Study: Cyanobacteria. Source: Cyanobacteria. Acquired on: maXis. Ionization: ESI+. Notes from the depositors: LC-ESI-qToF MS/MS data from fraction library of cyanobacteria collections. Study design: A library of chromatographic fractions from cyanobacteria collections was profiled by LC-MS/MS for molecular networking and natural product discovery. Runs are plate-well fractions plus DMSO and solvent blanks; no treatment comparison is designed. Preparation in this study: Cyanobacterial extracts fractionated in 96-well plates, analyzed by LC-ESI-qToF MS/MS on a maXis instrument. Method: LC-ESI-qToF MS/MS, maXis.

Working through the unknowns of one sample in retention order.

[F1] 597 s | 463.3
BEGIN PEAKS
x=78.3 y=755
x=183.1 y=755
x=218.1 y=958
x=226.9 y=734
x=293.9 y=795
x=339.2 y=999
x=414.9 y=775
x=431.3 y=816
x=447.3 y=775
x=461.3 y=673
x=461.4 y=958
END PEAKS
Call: Best ion formula, uncertain: C30H48KO+. This ion alone may not settle the call.

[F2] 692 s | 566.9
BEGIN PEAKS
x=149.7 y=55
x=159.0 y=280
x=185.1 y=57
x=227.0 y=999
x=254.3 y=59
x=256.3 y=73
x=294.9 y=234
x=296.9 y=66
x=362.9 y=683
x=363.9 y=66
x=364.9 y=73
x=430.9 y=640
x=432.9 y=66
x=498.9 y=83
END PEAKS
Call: Likely inorganic or metal-containing ion. A better scan would help confirm this. Confidence 0.75.

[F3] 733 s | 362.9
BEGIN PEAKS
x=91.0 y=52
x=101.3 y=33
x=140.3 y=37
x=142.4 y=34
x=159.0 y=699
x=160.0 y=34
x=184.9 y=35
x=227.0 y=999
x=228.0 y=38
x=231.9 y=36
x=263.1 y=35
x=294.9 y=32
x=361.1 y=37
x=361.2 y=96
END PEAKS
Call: Likely inorganic or metal-containing ion. A better scan would help confirm this. Confidence 0.61.

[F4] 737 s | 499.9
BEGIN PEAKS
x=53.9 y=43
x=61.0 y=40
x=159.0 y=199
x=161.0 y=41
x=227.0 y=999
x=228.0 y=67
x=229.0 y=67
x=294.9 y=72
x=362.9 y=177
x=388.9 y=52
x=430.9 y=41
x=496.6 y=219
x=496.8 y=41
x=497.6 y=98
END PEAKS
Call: Likely inorganic or metal-containing ion. A better scan would help confirm this. Confidence 0.53.

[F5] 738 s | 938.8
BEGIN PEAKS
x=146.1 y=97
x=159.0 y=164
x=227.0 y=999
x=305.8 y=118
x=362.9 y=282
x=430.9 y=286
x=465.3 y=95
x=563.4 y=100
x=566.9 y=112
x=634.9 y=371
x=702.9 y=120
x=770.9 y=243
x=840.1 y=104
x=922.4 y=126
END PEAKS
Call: Best ion formula, uncertain: C60H108NO6+. A better scan would help confirm this.
